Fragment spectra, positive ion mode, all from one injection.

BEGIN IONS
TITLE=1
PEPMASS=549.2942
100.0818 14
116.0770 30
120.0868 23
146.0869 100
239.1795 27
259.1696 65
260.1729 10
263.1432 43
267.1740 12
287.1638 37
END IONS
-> Tentative composition C27H41N4O8+. (p = 0.63). RT = 224 s.
Annotated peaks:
  m/z 239.1795 C18H23+
  m/z 259.1696 C17H23O2+

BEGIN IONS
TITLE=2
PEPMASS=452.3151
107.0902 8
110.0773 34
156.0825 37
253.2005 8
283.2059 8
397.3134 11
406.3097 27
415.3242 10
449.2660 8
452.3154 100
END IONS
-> Composition C24H42N3O5+; not identified further. This scan alone may not settle the call. RT = 277 s

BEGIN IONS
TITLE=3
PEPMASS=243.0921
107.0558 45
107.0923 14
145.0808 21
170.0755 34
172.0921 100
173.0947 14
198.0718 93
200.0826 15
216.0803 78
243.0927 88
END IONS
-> Losses from the precursor: HCN to 216.0803, CH3NO to 198.0718. Ranked ion formulas (unconfirmed): C9H15N4O2S+, score 0.29. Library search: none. RT = 232 s

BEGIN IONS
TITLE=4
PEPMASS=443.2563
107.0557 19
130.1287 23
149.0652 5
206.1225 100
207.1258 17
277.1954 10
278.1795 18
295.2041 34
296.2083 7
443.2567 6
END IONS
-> Tentative composition C25H35N2O5+. This scan alone may not settle the call. Some main peaks are unassigned, so the spectrum may be mixed. RT = 234 s

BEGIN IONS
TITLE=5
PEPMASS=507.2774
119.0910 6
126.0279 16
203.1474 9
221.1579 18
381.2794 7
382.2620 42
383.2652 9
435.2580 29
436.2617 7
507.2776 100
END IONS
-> Tentative composition C23H43N2O8S+. (p = 0.51). RT = 250 s.
Annotated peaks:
  m/z 119.0910 C6H15S+
  m/z 203.1474 C11H23OS+
  m/z 221.1579 C11H25O2S+
  m/z 435.2580 C20H39N2O6S+ (C3H4O2 lost)
  m/z 507.2776 C23H43N2O8S+ precursor

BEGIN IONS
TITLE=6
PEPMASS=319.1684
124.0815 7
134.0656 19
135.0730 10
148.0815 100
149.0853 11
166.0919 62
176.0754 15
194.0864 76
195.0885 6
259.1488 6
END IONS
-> Composition C17H23N2O4+; not identified further. This scan alone may not settle the call. Some main peaks are unassigned, so the spectrum may be mixed. RT = 242 s

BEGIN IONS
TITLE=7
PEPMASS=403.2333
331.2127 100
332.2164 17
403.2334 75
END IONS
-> C18H36NaO8+; most likely C18H36O8 as [M+Na]+. No structure assigned. (p = 0.85). RT = 266 s.
Candidates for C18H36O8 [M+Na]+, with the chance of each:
  CC(O)COC(C)COC(C)COC(C)COC(C)COCCC(=O)O: 30%
  CCC(C)COCCOCCOCCOCCOCCOCCC(=O)O: 12%
  CC(O)COC(C)COC(C)COC(C)COC(C)COC(C)C(=O)O (in silico): 3%
  something else: 55%

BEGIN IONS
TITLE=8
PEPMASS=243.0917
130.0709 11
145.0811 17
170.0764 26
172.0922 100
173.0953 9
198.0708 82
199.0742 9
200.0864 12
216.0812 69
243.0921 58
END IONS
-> Losses from the precursor: HCN to 216.0812, HNCO to 200.0864, CH3NO to 198.0708. Ranked ion formulas (unconfirmed): C9H15N4O2S+, score 0.74. The first would be C9H14N4O2S as [M+H]+. If C9H15N4O2S+: assigned ions: 216.0812 C8H14N3O2S+, 200.0864 C8H14N3OS+, 198.0708 C8H12N3OS+, 172.0922 C7H14N3S+, 170.0764 C7H12N3S+, 145.0811 C6H13N2S+. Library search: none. RT = 225 s

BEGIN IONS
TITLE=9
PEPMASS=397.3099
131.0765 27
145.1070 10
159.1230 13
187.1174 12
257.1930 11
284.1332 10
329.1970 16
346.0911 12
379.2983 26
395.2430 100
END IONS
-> Losses from the precursor: H2O to 379.2983. Formula: undetermined. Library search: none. RT = 272 s

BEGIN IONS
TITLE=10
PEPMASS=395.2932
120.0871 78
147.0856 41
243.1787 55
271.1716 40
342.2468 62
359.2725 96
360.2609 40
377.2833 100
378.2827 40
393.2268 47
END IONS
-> C22H39N2O4+; most likely C22H38N2O4 as [M+H]+. No structure assigned. Some main peaks are unassigned, so the spectrum may be mixed. RT = 239 s

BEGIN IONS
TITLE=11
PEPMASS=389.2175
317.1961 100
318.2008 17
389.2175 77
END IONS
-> Tentative composition C17H34NaO8+. (p = 0.80). RT = 249 s.
Candidates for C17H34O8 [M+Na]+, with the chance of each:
  CCCCOCCOCCOCCOCCOCCOCCC(=O)O: 37%
  something else: 63%

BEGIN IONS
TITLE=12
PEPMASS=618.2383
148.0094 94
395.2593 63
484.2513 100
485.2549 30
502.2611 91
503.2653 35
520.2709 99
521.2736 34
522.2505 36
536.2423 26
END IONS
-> Tentatively 3-Sulfocholyltaurine, CC(CCC(=O)NCCS(=O)(=O)O)C1CCC2C3C(O)CC4CC(OS(=O)(=O)O)CCC4(C)C3CC(O)C12C or a related isomer (C26H45NO10S2, [M+Na]+). Class: Steroids and steroid derivatives. (p = 0.51). RT = 255 s.
Annotated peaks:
  m/z 522.2505 C25H41NNaO7S+ (CH4O3S lost)
  m/z 536.2423 C24H42NO8S2+ (C2H3NaO2 lost)
Candidates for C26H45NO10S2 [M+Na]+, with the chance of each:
  3-Sulfocholyltaurine, CC(CCC(=O)NCCS(=O)(=O)O)C1CCC2C3C(O)CC4CC(OS(=O)(=O)O)CCC4(C)C3CC(O)C12C: 13%
  CC(CCC(=O)NCCS(=O)(=O)O)C1CCC2C3C(OS(=O)(=O)O)CC4CC(O)CCC4(C)C3CC(O)C12C: 9%
  CC(CCC(=O)NCCS(=O)(=O)O)C1CCC2C3C(OS(=O)(=O)O)C(O)C4CC(O)CCC4(C)C3CCC12C: 7%
  something else: 71%

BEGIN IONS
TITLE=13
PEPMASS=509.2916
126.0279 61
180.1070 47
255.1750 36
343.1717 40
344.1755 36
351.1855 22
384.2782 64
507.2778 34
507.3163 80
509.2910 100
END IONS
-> C23H45N2O8S+; most likely C23H44N2O8S as [M+H]+. No structure assigned. (p = 0.75). RT = 262 s.
Annotated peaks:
  m/z 180.1070 C7H18NO2S+
  m/z 255.1750 C18H23O+
  m/z 351.1855 C16H31O6S+
  m/z 384.2782 C21H38NO5+
  m/z 509.2910 C23H45N2O8S+ precursor
Candidates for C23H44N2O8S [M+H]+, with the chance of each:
  C[N+](C)(C)CC(CC(=O)[O-])OC(=O)CCCCCCCCCCCCC(=O)NCCS(=O)(=O)O (in silico): 23%
  something else: 77%

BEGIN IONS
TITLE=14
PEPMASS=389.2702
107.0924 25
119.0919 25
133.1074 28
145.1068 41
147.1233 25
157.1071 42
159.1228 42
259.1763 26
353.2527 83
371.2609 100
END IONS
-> Composition C24H37O4+; not identified further. Some main peaks are unassigned, so the spectrum may be mixed. RT = 281 s

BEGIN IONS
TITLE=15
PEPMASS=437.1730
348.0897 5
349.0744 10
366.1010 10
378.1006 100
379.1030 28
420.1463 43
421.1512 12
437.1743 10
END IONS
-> Losses from the precursor: NH3 to 420.1463, C3H9N to 378.1006. Formula: undetermined. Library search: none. RT = 238 s

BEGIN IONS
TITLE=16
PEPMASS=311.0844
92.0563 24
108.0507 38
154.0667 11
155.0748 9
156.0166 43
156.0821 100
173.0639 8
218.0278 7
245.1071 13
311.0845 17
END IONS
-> [M+H]+ of C12H14N4O4S, probably Sulfadimethoxine, COc1cc(NS(=O)(=O)c2ccc(N)cc2)nc(OC)n1. Class: Benzene and substituted derivatives. (p = 0.80). RT = 246 s.
Annotated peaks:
  m/z 156.0821 C11H10N+
  m/z 173.0639 C8H13O2S+
  m/z 218.0278 C11H8NO2S+ (CH7N3O2 lost)
  m/z 245.1071 C12H13N4O2+ (H2O2S lost)
  m/z 311.0845 C12H15N4O4S+ precursor
Candidates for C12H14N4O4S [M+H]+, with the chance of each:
  Sulfadimethoxine, COc1cc(NS(=O)(=O)c2ccc(N)cc2)nc(OC)n1: 80%
  Sulfadoxine, COc1ncnc(NS(=O)(=O)c2ccc(N)cc2)c1OC: 8%
  sulphamoprine, COc1cc(OC)nc(NS(=O)(=O)c2ccc(N)cc2)n1: 7%
  something else: 5%

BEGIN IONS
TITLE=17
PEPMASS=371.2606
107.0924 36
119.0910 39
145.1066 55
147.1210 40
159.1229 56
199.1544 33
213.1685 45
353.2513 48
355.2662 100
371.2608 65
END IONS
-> Composition C24H35O3+; not identified further. Some main peaks are unassigned, so the spectrum may be mixed. RT = 282 s

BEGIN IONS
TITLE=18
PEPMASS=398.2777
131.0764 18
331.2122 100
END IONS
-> C18H40NO8+; most likely C18H36O8 as [M+NH4]+. No structure assigned. This ion alone may not settle the call. (p = 0.79). RT = 267 s.
Annotated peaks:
  m/z 331.2122 C17H31O6+ (CH9NO2 lost)

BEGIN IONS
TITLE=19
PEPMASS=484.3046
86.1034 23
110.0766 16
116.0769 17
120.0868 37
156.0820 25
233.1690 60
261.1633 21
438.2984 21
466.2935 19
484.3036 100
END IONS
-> Losses from the precursor: H2O to 466.2935, CH2O2 to 438.2984. By mass alone: 156.0820 C11H10N+. Formula: undetermined. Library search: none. RT = 246 s

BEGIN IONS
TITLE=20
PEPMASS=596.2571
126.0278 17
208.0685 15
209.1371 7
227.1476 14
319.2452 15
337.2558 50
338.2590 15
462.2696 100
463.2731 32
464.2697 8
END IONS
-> Tentatively 3-Sulfocholyltaurine, CC(CCC(=O)NCCS(=O)(=O)O)C1CCC2C3C(O)CC4CC(OS(=O)(=O)O)CCC4(C)C3CC(O)C12C or a related isomer (C26H45NO10S2, [M+H]+). Class: Steroids and steroid derivatives. (p = 0.53). RT = 251 s.
Annotated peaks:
  m/z 209.1371 C13H21S+
  m/z 227.1476 C13H23OS+
Candidates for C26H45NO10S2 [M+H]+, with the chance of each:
  3-Sulfocholyltaurine, CC(CCC(=O)NCCS(=O)(=O)O)C1CCC2C3C(O)CC4CC(OS(=O)(=O)O)CCC4(C)C3CC(O)C12C: 40%
  CC(CCC(=O)NCCS(=O)(=O)O)C1CCC2C3C(OS(=O)(=O)O)CC4CC(O)CCC4(C)C3CC(O)C12C: 13%
  CC(CCC(=O)NCCS(=O)(=O)O)C1CCC2C3C(OS(=O)(=O)O)C(O)C4CC(O)CCC4(C)C3CCC12C: 6%
  something else: 41%

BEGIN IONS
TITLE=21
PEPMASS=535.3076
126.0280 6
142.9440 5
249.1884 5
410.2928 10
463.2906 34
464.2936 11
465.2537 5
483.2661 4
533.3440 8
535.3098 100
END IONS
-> C25H47N2O8S+; most likely C25H46N2O8S as [M+H]+. No structure assigned. This scan alone may not settle the call. (p = 0.75). RT = 279 s.
Annotated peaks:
  m/z 463.2906 C22H43N2O6S+ (C3H4O2 lost)
  m/z 465.2537 C22H41O8S+ (C3H6N2 lost)
  m/z 535.3098 C25H47N2O8S+ precursor
Candidates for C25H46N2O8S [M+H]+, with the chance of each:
  C[N+](C)(C)CC(CC(=O)[O-])OC(=O)CCCCCCCC=CCCCCCC(=O)NCCS(=O)(=O)O (in silico): 16%
  something else: 84%

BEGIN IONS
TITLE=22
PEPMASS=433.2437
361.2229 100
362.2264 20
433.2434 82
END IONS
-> C19H38NaO9+; most likely C19H38O9 as [M+Na]+. No structure assigned. Class: Carboxylic acids and derivatives. (p = 0.72). RT = 255 s.
Candidates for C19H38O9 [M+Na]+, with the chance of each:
  CCCCOCCOCCOCCOCCOCCOCCOCCC(=O)O: 23%
  something else: 77%

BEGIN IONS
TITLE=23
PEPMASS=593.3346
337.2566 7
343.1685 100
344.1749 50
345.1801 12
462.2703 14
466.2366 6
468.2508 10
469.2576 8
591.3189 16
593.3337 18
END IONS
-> C33H45N4O6+; most likely C33H44N4O6 as [M+H]+. No structure assigned. Class: Tetrapyrroles and derivatives. (p = 0.86). RT = 276 s.
Annotated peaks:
  m/z 337.2566 C24H33O+
  m/z 468.2508 C26H34N3O5+
  m/z 469.2576 C28H37O6+
  m/z 593.3337 C33H45N4O6+ precursor
Candidates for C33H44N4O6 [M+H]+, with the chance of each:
  CCC1=C(C)C(=O)NC1CC1=NC(=Cc2[nH]c(CC3NC(=O)C(CC)C3C)c(C)c2CCC(=O)O)C(CCC(=O)O)=C1C (in silico): 12%
  CCC=C(C)C(Cc1[nH]c(C=C2N=C(CC3NC(=O)C(C)=C3CC)C(C)=C2CCC(=O)O)c(CCC(=O)O)c1C)NC=O: 4%
  something else: 84%

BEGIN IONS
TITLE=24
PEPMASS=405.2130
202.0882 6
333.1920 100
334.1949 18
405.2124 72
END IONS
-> C17H34NaO9+; most likely C17H34O9 as [M+Na]+. No structure assigned. (p = 0.82). RT = 223 s.
Candidates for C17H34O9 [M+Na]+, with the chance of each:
  CCOCCOCCOCCOCCOCCOCCOCCC(=O)O: 24%
  something else: 76%

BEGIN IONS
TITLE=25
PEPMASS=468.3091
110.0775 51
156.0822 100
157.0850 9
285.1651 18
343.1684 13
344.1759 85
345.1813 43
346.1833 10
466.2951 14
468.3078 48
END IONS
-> Tentative composition C24H42N3O6+. This scan alone may not settle the call. Some main peaks are unassigned, so the spectrum may be mixed. RT = 249 s

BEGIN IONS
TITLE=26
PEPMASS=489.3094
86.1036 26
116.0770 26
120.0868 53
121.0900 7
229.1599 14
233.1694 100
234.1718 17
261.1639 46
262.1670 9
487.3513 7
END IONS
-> C26H41N4O5+; most likely C26H40N4O5 as [M+H]+. No structure assigned. Some main peaks are unassigned, so the spectrum may be mixed. RT = 245 s

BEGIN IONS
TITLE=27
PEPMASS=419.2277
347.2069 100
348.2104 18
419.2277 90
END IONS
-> C18H36NaO9+; most likely C18H36O9 as [M+Na]+. No structure assigned. Class: Carboxylic acids and derivatives. (p = 0.90). RT = 240 s.
Candidates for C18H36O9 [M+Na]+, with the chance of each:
  CCCOCCOCCOCCOCCOCCOCCOCCC(=O)O: 6%
  O=C(O)CCOCCCOCCCOCCCOCCCOCC(O)CO (in silico): 4%
  CC(C)OCCOCCOCCOCCOCCOCCOCCC(=O)O: 4%
  COCCOCCOCCOCCOCCCOCCCOCCC(=O)O (in silico): 3%
  something else: 83%

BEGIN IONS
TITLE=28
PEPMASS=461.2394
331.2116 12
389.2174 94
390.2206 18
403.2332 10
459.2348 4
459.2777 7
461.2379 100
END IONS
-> Tentative composition C20H38NaO10+. (p = 0.64). RT = 277 s.
Candidates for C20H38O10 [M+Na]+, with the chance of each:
  C=CCOCCOCCOCCOCCOCCOCCOCCOCCC(=O)O: 47%
  something else: 53%

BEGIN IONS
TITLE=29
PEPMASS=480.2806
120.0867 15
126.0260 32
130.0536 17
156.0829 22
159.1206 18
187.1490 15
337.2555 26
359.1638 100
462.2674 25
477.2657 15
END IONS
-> Tentative composition C26H42NO5S+. RT = 254 s

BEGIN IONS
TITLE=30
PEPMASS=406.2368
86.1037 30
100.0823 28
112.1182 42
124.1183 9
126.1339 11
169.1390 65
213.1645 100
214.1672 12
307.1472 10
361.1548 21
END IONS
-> Tentative composition C21H32N3O5+. This scan alone may not settle the call. Some main peaks are unassigned, so the spectrum may be mixed. RT = 245 s

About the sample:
Sample origin: Mus musculus
Instrument: impact
Sample metadata: time: day 7 post-infection; material: feces; treatment: Trypanosoma cruzi infection (CL+Luc); infection phase: post; latitude and longitude as deposited: 32.84 N, 117.26 W; extract: 50% methanol; health: Chagas disease (infected); method: LC-MS C18 positive ESI, maXis Impact
Accession: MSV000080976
